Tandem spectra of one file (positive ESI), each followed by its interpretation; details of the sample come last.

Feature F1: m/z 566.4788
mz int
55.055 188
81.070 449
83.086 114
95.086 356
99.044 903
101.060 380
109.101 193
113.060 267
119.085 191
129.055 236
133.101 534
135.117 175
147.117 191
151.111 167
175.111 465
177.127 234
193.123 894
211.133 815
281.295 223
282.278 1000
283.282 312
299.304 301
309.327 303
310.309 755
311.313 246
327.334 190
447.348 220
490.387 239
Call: Low-mass fragments fit 147.117 C11H15+, 135.117 C10H15+, 119.085 C9H11+, 109.101 C8H13+, 95.086 C7H11+, 83.086 C6H11+, 81.070 C6H9+, 55.055 C4H7+. Retention 6.6 min.

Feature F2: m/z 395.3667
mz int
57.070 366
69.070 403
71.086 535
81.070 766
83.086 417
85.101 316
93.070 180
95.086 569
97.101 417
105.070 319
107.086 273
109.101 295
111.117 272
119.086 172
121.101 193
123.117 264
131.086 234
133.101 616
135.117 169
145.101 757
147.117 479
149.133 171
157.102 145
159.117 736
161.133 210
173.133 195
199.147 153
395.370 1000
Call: Likely formula C29H50O2 ([M+H-2H2O]+, ion C29H47+). Class: Steroids and steroid derivatives. Retention 6.7 min.
Peak assignments: 395.370 C29H47+ precursor | 199.147 C15H19+ | 173.133 C13H17+ | 161.133 C12H17+ | 159.117 C12H15+ | 157.102 C12H13+ | 149.133 C11H17+ | 147.117 C11H15+ | 145.101 C11H13+ | 135.117 C10H15+ | 131.086 C10H11+ | 123.117 C9H15+ | 119.086 C9H11+ | 111.117 C8H15+ | 109.101 C8H13+ | 107.086 C8H11+ | 105.070 C8H9+ | 97.101 C7H13+ | 95.086 C7H11+ | 93.070 C7H9+ | 85.101 C6H13+ | 83.086 C6H11+ | 81.070 C6H9+ | 71.086 C5H11+ | 69.070 C5H9+ | 57.070 C4H9+

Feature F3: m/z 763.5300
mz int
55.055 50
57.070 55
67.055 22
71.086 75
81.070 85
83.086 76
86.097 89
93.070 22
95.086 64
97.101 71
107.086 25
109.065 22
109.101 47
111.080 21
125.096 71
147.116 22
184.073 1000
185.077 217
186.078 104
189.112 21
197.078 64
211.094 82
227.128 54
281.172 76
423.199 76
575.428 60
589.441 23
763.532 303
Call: Low-mass fragments fit 97.101 C7H13+, 95.086 C7H11+, 86.097 C5H12N+, 83.086 C6H11+, 81.070 C6H9+, 71.086 C5H11+, 57.070 C4H9+, 55.055 C4H7+. Retention 6.7 min.

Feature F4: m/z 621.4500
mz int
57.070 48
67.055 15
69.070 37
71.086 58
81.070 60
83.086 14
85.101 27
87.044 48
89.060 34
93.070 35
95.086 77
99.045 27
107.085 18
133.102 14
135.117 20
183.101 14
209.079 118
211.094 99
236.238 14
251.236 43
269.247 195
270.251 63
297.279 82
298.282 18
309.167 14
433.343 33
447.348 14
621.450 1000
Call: Best ion formula, uncertain: C38H62NaO5+. Another ion of the same compound would help confirm this. Retention 6.7 min.
Peak assignments: 621.450 C38H62NaO5+ precursor | 447.348 C28H47O4+ | 433.343 C29H46NaO+ | 309.167 C15H26NaO5+ | 297.279 C19H37O2+ | 269.247 C17H33O2+ | 251.236 C17H31O+ | 211.094 C9H16NaO4+ | 209.079 C9H14NaO4+ | 183.101 C10H15O3+ | 135.117 C10H15+ | 107.085 C8H11+ | 99.045 C5H7O2+ | 95.086 C7H11+ | 93.070 C7H9+ | 87.044 C4H7O2+ | 85.101 C6H13+ | 83.086 C6H11+ | 81.070 C6H9+ | 71.086 C5H11+ | 69.070 C5H9+ | 67.055 C5H7+ | 57.070 C4H9+

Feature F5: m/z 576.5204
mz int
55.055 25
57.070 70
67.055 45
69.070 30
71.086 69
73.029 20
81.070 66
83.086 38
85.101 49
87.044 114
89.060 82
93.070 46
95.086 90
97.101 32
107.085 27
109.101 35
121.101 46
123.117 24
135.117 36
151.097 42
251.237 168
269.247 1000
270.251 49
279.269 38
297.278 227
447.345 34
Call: Ranked ion formulas (unconfirmed): C33H70NO6+, score 0.65. Top candidate: [M+NH4]+ of C33H66O6. Under C33H70NO6+: main product ions: 297.278 C19H37O2+, 269.247 C17H33O2+, 251.237 C17H31O+, 151.097 C6H15O4+, 95.086 C7H11+, 93.070 C7H9+, 87.044 C4H7O2+, 85.101 C6H13+, 81.070 C6H9+, 71.086 C5H11+, 67.055 C5H7+, 57.070 C4H9+. Retention 6.7 min.

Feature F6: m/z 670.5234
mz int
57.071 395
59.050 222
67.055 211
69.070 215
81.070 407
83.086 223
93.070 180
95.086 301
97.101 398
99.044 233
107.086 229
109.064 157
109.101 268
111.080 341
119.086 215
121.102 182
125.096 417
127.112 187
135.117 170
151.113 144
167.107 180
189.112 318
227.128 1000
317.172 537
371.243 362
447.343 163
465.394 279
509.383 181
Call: Best ion formula, uncertain: C38H72NO8+. Another ion of the same compound would help confirm this. Retention 6.7 min.
Peak assignments: 509.383 C30H53O6+ | 465.394 C29H53O4+ | 371.243 C20H35O6+ | 227.128 C12H19O4+ | 189.112 C9H17O4+ | 167.107 C10H15O2+ | 151.113 C10H15O+ | 135.117 C10H15+ | 127.112 C8H15O+ | 119.086 C9H11+ | 111.080 C7H11O+ | 109.101 C8H13+ | 109.064 C7H9O+ | 107.086 C8H11+ | 99.044 C5H7O2+ | 97.101 C7H13+ | 95.086 C7H11+ | 93.070 C7H9+ | 83.086 C6H11+ | 81.070 C6H9+ | 69.070 C5H9+ | 67.055 C5H7+ | 59.050 C3H7O+ | 57.071 C4H9+

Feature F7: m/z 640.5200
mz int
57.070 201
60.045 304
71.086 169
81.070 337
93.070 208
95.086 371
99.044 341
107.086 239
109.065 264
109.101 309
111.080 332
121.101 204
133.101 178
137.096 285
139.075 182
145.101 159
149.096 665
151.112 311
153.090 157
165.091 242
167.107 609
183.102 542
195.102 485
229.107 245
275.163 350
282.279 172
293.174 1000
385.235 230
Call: Low-mass fragments fit 145.101 C11H13+, 109.101 C8H13+, 107.086 C8H11+, 95.086 C7H11+, 93.070 C7H9+, 81.070 C6H9+, 71.086 C5H11+, 60.045 C2H6NO+, 57.070 C4H9+. Retention 6.7 min.

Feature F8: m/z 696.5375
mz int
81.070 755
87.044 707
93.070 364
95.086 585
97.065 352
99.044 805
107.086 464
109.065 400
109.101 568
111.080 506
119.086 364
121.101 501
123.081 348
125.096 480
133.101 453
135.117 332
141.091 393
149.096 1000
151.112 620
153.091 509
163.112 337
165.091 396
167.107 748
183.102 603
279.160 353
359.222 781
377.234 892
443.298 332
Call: Ranked ion formulas (unconfirmed): C40H74NO8+, score 0.34. Low-mass fragments fit 163.112 C11H15O+, 149.096 C10H13O+, 135.117 C10H15+, 119.086 C9H11+, 109.101 C8H13+, 107.086 C8H11+, 95.086 C7H11+, 93.070 C7H9+, 87.044 C4H7O2+, 81.070 C6H9+. Retention 6.7 min.

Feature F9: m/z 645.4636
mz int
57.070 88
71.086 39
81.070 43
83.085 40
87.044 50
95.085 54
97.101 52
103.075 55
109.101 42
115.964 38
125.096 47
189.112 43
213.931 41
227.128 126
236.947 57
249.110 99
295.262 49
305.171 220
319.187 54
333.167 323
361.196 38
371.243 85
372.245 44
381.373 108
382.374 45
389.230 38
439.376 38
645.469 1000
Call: Low-mass fragments fit 109.101 C8H13+, 97.101 C7H13+, 95.085 C7H11+, 87.044 C4H7O2+, 83.085 C6H11+, 81.070 C6H9+, 71.086 C5H11+, 57.070 C4H9+. Retention 6.7 min.

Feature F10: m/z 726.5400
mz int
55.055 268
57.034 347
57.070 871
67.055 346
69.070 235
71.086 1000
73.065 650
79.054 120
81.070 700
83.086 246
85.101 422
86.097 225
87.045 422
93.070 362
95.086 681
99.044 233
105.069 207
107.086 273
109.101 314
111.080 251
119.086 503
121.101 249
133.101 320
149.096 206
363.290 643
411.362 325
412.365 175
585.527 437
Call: Likely the lipid PE O-36:4 (C41H76NO7P, [M+H]+). A better scan would help confirm this. Retention 6.7 min.
Peak assignments: 585.527 C39H69O3+ | 411.362 C29H47O+ | 363.290 C23H39O3+ | 149.096 C10H13O+ | 119.086 C9H11+ | 111.080 C7H11O+ | 109.101 C8H13+ | 107.086 C8H11+ | 105.069 C8H9+ | 99.044 C5H7O2+ | 95.086 C7H11+ | 93.070 C7H9+ | 87.045 C4H7O2+ | 86.097 C5H12N+ | 85.101 C6H13+ | 83.086 C6H11+ | 81.070 C6H9+ | 79.054 C6H7+ | 73.065 C4H9O+ | 71.086 C5H11+ | 69.070 C5H9+ | 67.055 C5H7+ | 57.070 C4H9+ | 57.034 C3H5O+ | 55.055 C4H7+

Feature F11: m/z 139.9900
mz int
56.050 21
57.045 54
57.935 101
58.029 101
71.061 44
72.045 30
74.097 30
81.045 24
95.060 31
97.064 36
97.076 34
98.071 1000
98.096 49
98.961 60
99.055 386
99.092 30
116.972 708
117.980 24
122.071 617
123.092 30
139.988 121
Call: Unknown. Retention 6.7 min.

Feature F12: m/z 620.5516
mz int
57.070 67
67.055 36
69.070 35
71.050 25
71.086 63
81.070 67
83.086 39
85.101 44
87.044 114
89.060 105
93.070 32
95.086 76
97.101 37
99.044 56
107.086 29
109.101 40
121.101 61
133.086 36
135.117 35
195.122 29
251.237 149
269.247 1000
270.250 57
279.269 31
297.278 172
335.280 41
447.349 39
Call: Low-mass fragments fit 95.086 C7H11+, 89.060 C4H9O2+, 87.044 C4H7O2+, 81.070 C6H9+, 71.086 C5H11+, 57.070 C4H9+. Retention 6.7 min.

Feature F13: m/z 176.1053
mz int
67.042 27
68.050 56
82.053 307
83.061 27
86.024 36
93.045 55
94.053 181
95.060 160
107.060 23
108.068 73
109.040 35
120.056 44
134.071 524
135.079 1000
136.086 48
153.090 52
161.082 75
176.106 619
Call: Best ion formula, uncertain: C9H15NNaO+. Another ion of the same compound would help confirm this. Retention 6.7 min.

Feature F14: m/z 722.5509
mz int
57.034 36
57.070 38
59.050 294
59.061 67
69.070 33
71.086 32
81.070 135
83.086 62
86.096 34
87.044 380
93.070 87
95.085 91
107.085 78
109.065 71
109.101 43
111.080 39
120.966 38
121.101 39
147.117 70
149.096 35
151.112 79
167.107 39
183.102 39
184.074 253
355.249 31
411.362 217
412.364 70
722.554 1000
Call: Ranked ion formulas (unconfirmed): C41H76N3O5S+, score 0.18. Low-mass fragments fit 147.117 C11H15+, 109.101 C8H13+, 107.085 C8H11+, 95.085 C7H11+, 93.070 C7H9+, 87.044 C4H7O2+, 86.096 C5H12N+, 83.086 C6H11+, 81.070 C6H9+, 71.086 C5H11+, 69.070 C5H9+, 59.061 C2H7N2+, 59.050 C3H7O+, 57.070 C4H9+, 57.034 C3H5O+. Retention 6.7 min.

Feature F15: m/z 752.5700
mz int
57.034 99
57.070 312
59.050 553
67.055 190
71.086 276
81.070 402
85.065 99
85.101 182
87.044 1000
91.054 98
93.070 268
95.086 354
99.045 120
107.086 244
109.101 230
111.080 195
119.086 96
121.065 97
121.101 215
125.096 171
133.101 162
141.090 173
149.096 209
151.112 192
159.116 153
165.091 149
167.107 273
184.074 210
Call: Ranked ion formulas (unconfirmed): C43H78NO9+, score 0.22. Low-mass fragments fit 159.116 C12H15+, 121.065 C8H9O+, 119.086 C9H11+, 109.101 C8H13+, 107.086 C8H11+, 99.045 C5H7O2+, 95.086 C7H11+, 93.070 C7H9+, 91.054 C7H7+, 87.044 C4H7O2+, 85.101 C6H13+, 81.070 C6H9+, 71.086 C5H11+, 67.055 C5H7+, 59.050 C3H7O+, 57.070 C4H9+, 57.034 C3H5O+. Retention 6.6 min.

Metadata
Species: Homo sapiens
Instrument: Q Exactive
Study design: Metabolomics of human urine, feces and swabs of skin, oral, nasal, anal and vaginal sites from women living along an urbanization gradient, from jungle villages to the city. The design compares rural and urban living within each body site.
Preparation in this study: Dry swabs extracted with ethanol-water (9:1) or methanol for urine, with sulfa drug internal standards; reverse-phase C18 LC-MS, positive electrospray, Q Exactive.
Sample metadata: clinical group: healthy; method: C18 positive ESI, Q Exactive; material: vagina; extract: ethanol-water (9:1)
Project: Amerindians UrbanizationGradient
Tags: feces, urine, skin, urban
